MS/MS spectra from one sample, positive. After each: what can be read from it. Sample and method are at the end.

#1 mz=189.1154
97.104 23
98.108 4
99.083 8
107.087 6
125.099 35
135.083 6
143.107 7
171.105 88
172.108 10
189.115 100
C9H17O4+; most likely C9H16O4 as [M+H]+. No structure assigned. This scan alone may not settle the call. Eluted at 186 s.
Chance of each structure for C9H16O4 [M+H]+: Azelaic acid, O=C(O)CCCCCCCC(=O)O (0.36); something else (0.64)
Annotated peaks: m/z 97.104 C7H13+ loss of C2H4O4; m/z 107.087 C8H11+ loss of CH6O4; m/z 143.107 C8H15O2+ loss of CH2O2; m/z 171.105 C9H15O3+ loss of H2O; m/z 189.115 C9H17O4+ (precursor)

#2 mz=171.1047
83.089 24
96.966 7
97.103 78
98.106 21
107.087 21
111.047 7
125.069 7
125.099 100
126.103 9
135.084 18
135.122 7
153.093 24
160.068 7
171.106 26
Composition C9H15O3+; not identified further. This scan alone may not settle the call. Eluted at 186 s.

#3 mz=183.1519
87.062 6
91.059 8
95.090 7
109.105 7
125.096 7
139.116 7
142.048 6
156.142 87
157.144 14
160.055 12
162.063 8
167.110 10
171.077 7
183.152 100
Composition C10H19N2O+; not identified further. This scan alone may not settle the call. Some main peaks are unassigned, so the spectrum may be mixed. Eluted at 190 s.

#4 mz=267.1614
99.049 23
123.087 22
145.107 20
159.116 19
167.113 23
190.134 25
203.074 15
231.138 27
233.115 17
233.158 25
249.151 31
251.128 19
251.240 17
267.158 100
C15H23O4+; most likely C15H22O4 as [M+H]+. No structure assigned. Eluted at 191 s.

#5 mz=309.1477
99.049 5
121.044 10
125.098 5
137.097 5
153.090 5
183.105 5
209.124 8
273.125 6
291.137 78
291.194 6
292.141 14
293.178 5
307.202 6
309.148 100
C15H21N2O5+; most likely C15H20N2O5 as [M+H]+. No structure assigned. This scan alone may not settle the call. Eluted at 192 s.
Annotated peaks: m/z 125.098 C8H13O+; m/z 137.097 C9H13O+; m/z 273.125 C15H17N2O3+ loss of 2 H2O; m/z 291.137 C15H19N2O4+ loss of H2O; m/z 309.148 C15H21N2O5+ (precursor)

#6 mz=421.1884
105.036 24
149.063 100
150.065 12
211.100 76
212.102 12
Composition C22H29O8+; not identified further. This ion alone may not settle the call. Some main peaks are unassigned, so the spectrum may be mixed. Eluted at 195 s.

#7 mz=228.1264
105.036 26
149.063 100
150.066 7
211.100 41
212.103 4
Composition C11H18NO4+; not identified further. This scan alone may not settle the call. Some main peaks are unassigned, so the spectrum may be mixed. Eluted at 195 s.

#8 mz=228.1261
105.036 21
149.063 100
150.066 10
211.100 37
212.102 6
Composition C11H18NO4+; not identified further. This scan alone may not settle the call. Some main peaks are unassigned, so the spectrum may be mixed. Eluted at 197 s.

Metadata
Organism: Homo sapiens
Instrument: maXis
Preparation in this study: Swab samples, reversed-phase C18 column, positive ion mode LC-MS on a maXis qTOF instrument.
Sample: material: swab, nose; method: C18 column, positive mode, maXis
Data set: Surferbiome Morocco
Repository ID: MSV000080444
